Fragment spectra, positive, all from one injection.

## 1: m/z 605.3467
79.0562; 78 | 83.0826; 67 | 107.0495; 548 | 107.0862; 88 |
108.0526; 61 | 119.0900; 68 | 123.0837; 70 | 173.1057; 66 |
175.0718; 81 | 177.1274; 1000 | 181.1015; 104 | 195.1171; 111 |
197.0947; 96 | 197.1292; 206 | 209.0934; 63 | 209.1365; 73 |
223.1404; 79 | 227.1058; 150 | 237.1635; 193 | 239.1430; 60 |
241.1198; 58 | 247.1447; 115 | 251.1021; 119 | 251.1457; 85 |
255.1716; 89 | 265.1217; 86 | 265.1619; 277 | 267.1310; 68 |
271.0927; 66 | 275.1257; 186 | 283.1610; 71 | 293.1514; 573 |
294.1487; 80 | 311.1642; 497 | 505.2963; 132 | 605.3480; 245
Best ion formula, uncertain: C37H49O7+. It comes off at 12.8 min.
Assigned peaks: 107.0495: C7H7O+; 107.0862: C8H11+; 177.1274: C12H17O+; 181.1015: C14H13+; 195.1171: C15H15+; 197.0947: C14H13O+; 209.1365: C9H21O5+; 227.1058: C15H15O2+; 237.1635: C18H21+; 239.1430: C17H19O+; 241.1198: C16H17O2+; 265.1217: C18H17O2+; 265.1619: C12H25O6+; 275.1257: C16H19O4+; 293.1514: C20H21O2+; 311.1642: C20H23O3+; 505.2963: C32H41O5+; 605.3480: precursor

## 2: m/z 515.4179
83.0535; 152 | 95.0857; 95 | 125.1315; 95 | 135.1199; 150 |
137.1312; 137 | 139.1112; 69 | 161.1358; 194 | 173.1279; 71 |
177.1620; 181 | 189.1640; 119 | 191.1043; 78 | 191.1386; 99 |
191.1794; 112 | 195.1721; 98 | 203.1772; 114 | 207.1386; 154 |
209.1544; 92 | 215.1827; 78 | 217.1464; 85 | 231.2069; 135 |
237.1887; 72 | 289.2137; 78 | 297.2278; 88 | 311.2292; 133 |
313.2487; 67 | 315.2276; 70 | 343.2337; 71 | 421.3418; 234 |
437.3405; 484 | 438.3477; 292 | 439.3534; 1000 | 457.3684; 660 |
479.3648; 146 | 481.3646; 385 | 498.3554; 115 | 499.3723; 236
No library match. Tentative formulas, best first: C32H55N2O3+ (57% of fragment height). Low-mass fragments fit 137.1312 C10H17+, 125.1315 C9H17+, 95.0857 C7H11+. It comes off at 12.7 min.

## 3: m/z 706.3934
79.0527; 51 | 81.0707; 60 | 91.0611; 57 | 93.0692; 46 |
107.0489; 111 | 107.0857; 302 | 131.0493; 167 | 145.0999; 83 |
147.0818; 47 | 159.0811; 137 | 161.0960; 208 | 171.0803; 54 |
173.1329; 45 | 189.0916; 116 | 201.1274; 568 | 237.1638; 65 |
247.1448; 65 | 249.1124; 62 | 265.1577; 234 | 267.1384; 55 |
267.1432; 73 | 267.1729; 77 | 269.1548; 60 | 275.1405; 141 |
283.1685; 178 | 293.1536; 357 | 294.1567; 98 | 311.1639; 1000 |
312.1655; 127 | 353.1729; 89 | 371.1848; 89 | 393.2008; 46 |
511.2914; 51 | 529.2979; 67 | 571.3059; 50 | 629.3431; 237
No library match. Tentative formulas, best first: C41H56NO9+ (92% of fragment height). Low-mass fragments fit 145.0999 C11H13+, 107.0857 C8H11+. It comes off at 12.9 min.

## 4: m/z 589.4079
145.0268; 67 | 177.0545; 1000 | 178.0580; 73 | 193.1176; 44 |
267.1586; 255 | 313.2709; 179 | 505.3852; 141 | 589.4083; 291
Ion C35H57O7+, likely [M+H]+ of C35H56O7; structure open. It comes off at 13.1 min.
Ranked candidates for C35H56O7 [M+H]+: COc1cc(C=CC(=O)OCC2COC(=O)CCCCCCCCCCCCCCCCCCCCCO2)ccc1O 40%; something else 60%
Assigned peaks: 145.0268: C9H5O2+; 177.0545: C10H9O3+; 267.1586: C15H23O4+; 313.2709: C19H37O3+; 505.3852: C31H53O5+ (C4H4O2 lost); 589.4083: precursor

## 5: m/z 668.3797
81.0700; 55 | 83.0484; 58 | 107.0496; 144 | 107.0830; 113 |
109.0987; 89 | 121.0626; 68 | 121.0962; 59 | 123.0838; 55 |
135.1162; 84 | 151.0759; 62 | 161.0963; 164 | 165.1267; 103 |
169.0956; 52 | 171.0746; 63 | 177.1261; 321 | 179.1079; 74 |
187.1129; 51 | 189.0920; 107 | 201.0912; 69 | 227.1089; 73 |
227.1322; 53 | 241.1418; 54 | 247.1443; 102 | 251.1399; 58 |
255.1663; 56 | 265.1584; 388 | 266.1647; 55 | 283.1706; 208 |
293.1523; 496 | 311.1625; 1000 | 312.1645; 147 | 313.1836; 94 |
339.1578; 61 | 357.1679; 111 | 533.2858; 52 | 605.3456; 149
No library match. No confident formula. Low-mass fragments fit 135.1162 C10H15+, 107.0496 C7H7O+, 81.0700 C6H9+. It comes off at 12.6 min.

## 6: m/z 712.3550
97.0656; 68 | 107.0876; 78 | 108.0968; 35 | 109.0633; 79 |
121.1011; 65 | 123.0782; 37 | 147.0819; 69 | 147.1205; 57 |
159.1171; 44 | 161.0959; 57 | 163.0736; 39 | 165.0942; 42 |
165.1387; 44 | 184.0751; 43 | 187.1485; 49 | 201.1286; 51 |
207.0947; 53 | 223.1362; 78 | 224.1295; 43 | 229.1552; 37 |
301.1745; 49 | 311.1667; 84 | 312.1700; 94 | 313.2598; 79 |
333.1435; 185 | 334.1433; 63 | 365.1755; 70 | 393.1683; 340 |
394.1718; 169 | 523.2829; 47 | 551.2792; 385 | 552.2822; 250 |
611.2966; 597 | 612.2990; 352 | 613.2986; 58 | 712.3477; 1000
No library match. No confident formula. Low-mass fragments fit 165.1387 C10H17N2+, 159.1171 C12H15+. It comes off at 13.1 min.

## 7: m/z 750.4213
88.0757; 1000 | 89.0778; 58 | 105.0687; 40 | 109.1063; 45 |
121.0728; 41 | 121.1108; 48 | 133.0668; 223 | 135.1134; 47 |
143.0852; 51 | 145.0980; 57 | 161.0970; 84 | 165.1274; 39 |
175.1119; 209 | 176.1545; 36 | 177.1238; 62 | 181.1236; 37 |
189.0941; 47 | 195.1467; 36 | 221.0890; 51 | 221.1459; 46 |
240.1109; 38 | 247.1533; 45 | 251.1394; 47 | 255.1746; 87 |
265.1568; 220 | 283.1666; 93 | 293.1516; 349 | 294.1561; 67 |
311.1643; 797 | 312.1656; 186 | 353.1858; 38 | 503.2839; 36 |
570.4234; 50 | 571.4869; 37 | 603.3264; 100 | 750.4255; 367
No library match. No confident formula. Low-mass fragments fit 143.0852 C11H11+, 88.0757 C4H10NO+. It comes off at 12.2 min.

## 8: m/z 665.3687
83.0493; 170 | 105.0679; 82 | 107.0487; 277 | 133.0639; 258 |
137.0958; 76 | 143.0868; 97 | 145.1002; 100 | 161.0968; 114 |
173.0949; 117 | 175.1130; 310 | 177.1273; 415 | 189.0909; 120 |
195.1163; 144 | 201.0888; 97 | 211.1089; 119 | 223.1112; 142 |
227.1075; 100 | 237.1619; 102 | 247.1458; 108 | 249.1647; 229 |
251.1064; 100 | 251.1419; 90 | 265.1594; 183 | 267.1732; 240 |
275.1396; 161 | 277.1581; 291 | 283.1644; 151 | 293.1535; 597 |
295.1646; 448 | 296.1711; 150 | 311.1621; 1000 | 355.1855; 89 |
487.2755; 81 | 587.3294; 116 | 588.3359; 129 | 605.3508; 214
Best ion formula, uncertain: C39H53O9+. This ion alone may not settle the call. It comes off at 12.8 min.
Assigned peaks: 83.0493: C5H7O+; 107.0487: C7H7O+; 133.0639: C9H9O+; 137.0958: C9H13O+; 145.1002: C11H13+; 173.0949: C12H13O+; 177.1273: C12H17O+; 189.0909: C12H13O2+; 195.1163: C15H15+; 223.1112: C16H15O+; 237.1619: C18H21+; 247.1458: C19H19+; 251.1064: C17H15O2+; 251.1419: C18H19O+; 265.1594: C19H21O+; 267.1732: C19H23O+; 277.1581: C20H21O+; 293.1535: C20H21O2+; 311.1621: C20H23O3+

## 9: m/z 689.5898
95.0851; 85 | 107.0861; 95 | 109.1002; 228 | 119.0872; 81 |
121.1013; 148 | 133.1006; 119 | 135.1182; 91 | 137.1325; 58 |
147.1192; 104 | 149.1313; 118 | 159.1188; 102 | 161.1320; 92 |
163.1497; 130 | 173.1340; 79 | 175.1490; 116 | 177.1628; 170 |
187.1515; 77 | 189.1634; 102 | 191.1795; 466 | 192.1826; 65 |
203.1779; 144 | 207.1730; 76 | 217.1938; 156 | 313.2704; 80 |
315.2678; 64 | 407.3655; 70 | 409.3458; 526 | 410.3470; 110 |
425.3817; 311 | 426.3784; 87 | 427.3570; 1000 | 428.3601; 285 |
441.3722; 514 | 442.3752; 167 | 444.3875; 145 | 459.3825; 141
Best ion formula, uncertain: C47H77O3+. It comes off at 12.4 min.
Assigned peaks: 95.0851: C7H11+; 107.0861: C8H11+; 109.1002: C8H13+; 137.1325: C10H17+; 149.1313: C11H17+; 161.1320: C12H17+; 177.1628: C13H21+; 189.1634: C14H21+; 191.1795: C14H23+; 203.1779: C15H23+; 207.1730: C14H23O+; 217.1938: C16H25+; 315.2678: C22H35O+; 407.3655: C30H47+; 409.3458: C29H45O+; 427.3570: C29H47O2+; 441.3722: C30H49O2+; 459.3825: C30H51O3+

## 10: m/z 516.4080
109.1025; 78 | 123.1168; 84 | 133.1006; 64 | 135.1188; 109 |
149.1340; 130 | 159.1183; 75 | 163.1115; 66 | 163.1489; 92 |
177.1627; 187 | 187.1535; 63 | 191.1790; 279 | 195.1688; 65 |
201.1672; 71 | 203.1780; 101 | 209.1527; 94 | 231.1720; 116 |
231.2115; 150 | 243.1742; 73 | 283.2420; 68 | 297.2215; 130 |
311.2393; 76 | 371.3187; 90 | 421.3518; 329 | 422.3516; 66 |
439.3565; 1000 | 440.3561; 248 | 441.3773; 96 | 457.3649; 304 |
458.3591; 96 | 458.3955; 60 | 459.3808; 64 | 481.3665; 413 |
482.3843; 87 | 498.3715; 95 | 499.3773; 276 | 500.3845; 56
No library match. Tentative formulas, best first: C29H58NO4S+ (70% of fragment height). Low-mass fragments fit 163.1115 C11H15O+, 123.1168 C9H15+. It comes off at 12.7 min.

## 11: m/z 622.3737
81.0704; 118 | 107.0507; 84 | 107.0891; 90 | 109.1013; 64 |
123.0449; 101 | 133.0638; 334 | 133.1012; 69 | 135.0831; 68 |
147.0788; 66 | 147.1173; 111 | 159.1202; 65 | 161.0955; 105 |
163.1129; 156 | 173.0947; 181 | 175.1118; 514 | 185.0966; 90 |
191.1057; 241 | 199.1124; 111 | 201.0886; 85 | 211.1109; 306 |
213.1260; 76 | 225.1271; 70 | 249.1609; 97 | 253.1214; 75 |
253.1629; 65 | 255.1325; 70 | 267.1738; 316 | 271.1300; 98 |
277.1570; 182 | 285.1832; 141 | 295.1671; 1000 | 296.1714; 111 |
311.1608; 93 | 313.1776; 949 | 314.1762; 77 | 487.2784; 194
Best ion formula, uncertain: C37H52NO7+. It comes off at 12.6 min.
Assigned peaks: 81.0704: C6H9+; 109.1013: C8H13+; 133.0638: C9H9O+; 147.1173: C11H15+; 161.0955: C11H13O+; 173.0947: C12H13O+; 175.1118: C12H15O+; 185.0966: C13H13O+; 191.1057: C12H15O2+; 211.1109: C15H15O+; 213.1260: C15H17O+; 225.1271: C16H17O+; 253.1214: C17H17O2+; 253.1629: C11H25O6+; 267.1738: C19H23O+; 277.1570: C20H21O+; 285.1832: C19H25O2+; 295.1671: C20H23O2+; 313.1776: C20H25O3+

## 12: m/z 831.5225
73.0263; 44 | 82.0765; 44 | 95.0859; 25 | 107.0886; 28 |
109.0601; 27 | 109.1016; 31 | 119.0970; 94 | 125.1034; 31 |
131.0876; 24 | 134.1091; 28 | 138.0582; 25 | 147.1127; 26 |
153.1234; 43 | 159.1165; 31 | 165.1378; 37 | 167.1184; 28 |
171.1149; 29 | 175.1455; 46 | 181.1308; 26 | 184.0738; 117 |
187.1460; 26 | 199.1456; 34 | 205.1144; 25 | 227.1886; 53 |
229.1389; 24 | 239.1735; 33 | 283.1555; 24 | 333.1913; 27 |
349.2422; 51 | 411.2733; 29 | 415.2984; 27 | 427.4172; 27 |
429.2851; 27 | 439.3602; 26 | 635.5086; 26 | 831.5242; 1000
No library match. No confident formula. Low-mass fragments fit 167.1184 C9H15N2O+, 165.1378 C10H17N2+, 159.1165 C12H15+, 109.1016 C8H13+, 95.0859 C7H11+. It comes off at 12.2 min.

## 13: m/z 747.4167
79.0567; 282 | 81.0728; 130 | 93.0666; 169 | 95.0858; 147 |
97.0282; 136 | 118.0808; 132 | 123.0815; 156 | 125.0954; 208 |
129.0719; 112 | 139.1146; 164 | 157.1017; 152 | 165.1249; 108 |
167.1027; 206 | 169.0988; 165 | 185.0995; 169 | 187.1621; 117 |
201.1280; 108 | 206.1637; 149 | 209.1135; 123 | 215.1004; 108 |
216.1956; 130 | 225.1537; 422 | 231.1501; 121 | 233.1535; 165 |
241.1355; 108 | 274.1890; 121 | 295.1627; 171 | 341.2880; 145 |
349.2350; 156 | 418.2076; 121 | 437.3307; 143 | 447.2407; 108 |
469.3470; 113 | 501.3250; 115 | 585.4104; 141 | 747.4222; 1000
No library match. No confident formula. Low-mass fragments fit 95.0858 C7H11+. It comes off at 13.0 min.

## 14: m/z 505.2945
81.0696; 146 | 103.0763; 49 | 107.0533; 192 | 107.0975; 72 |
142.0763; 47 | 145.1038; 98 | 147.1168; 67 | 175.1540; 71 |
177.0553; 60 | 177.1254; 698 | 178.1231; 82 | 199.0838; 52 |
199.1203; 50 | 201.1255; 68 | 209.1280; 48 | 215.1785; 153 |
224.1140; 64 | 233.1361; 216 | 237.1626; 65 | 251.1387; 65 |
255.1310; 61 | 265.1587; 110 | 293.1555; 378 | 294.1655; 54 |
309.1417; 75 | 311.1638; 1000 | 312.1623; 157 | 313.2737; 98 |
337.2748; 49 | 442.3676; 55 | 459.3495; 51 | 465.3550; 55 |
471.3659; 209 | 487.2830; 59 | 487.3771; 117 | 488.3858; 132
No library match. No confident formula. Low-mass fragments fit 147.1168 C11H15+, 81.0696 C6H9+. It comes off at 12.8 min.

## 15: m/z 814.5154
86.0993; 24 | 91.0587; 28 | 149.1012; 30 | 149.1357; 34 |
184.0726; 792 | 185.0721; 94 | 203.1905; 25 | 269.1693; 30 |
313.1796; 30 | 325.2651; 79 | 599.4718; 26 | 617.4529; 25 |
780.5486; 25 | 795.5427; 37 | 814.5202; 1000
Best ion formula, uncertain: C43H77NO11P+. A better scan would help confirm this. It comes off at 12.4 min.
Assigned peaks: 184.0726: C5H15NO4P+; 814.5202: precursor

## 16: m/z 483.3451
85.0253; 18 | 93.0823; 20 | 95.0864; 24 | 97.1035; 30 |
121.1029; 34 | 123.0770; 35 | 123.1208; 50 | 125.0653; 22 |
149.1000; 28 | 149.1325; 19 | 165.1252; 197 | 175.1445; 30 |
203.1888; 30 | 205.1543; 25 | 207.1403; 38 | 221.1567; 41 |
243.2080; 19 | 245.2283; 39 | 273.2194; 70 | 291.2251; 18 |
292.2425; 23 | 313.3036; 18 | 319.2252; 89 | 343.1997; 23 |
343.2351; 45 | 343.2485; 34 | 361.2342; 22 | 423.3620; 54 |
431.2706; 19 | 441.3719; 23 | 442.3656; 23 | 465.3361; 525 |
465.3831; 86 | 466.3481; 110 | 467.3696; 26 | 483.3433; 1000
Best ion formula, uncertain: C31H47O4+. A better scan would help confirm this. It comes off at 12.7 min.
Assigned peaks: 273.2194: C19H29O+; 319.2252: C20H31O3+; 361.2342: C22H33O4+; 465.3361: C31H45O3+ (H2O lost); 483.3433: precursor

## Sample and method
Source given for the study: eudicotyledons
Instrument: Maxis II q-TOF
Preparation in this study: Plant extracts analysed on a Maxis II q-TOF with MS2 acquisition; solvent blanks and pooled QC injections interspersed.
Data set: Various plant parts
Keywords: Euphorbia, LC-MS
Accession: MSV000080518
